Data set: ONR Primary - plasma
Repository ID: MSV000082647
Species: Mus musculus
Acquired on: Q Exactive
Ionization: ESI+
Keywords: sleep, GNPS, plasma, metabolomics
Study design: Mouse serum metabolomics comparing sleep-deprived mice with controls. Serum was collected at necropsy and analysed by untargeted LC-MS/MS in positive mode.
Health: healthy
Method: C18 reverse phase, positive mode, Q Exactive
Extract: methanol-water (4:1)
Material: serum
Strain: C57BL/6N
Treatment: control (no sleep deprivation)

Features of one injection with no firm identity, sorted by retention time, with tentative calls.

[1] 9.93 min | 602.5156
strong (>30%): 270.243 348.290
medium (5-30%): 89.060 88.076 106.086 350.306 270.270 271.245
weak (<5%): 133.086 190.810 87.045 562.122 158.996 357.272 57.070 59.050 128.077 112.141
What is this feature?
By mass alone: 106.086 C4H12NO2+, 89.060 C4H9O2+, 88.076 C4H10NO+. Formula candidates: C38H68NO4+ 0.48.

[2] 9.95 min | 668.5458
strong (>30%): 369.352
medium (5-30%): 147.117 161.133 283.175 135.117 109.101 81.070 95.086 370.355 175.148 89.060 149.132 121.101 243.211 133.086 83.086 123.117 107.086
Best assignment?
By mass alone: 161.133 C12H17+, 149.132 C11H17+, 147.117 C11H15+, 135.117 C10H15+, 123.117 C9H15+, 121.101 C9H13+, 109.101 C8H13+, 107.086 C8H11+, 95.086 C7H11+, 89.060 C4H9O2+, 83.086 C6H11+, 81.070 C6H9+.

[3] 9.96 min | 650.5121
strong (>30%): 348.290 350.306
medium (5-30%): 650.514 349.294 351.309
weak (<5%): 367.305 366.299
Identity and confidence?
Tentative composition C40H69NNaO4+. This ion alone may not settle the call.
Annotated peaks: 650.514 = C40H69NNaO4+ precursor | 350.306 = C22H40NO2+ | 348.290 = C22H38NO2+
